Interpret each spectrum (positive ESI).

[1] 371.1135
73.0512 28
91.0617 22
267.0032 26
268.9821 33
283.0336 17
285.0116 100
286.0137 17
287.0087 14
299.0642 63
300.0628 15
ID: Likely siloxane background ion. Retention 512 s.

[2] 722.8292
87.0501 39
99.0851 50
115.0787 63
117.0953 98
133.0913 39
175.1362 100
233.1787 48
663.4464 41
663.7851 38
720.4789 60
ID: No confident formula. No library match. Retention 544 s.

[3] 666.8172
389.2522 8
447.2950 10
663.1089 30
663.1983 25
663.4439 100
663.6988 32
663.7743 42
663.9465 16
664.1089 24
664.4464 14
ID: Likely inorganic or metal-containing ion. A better scan would help confirm this. Retention 609 s.

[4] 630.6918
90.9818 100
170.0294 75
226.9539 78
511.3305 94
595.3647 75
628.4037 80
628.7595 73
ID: Likely inorganic or metal-containing ion. A better scan would help confirm this. Retention 695 s.

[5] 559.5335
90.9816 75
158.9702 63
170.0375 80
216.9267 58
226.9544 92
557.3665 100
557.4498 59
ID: Likely inorganic or metal-containing ion. A better scan would help confirm this. Retention 696 s.

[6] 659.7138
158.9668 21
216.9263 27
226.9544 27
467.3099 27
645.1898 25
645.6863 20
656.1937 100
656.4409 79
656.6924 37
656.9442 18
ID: Likely inorganic or metal-containing ion. A better scan would help confirm this. Retention 726 s.

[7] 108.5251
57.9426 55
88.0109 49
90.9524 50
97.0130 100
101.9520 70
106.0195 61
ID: Likely inorganic or metal-containing ion. A better scan would help confirm this. Retention 737 s.

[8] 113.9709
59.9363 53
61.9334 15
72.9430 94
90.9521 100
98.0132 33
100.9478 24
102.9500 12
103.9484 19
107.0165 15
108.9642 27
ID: Likely inorganic or metal-containing ion. Retention 741 s.

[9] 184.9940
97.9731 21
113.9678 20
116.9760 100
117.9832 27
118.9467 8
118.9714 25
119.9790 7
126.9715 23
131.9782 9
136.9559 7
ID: Likely inorganic or metal-containing ion. Retention 741 s.

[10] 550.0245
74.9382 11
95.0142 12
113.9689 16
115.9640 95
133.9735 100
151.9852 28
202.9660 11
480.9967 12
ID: Likely inorganic or metal-containing ion. A better scan would help confirm this. Retention 751 s.

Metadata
Acquired on: impact
Study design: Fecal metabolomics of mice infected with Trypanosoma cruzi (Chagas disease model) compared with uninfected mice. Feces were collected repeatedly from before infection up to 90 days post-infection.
Run type: pooled QC
Method: LC-MS C18 positive ESI, maXis Impact
Repository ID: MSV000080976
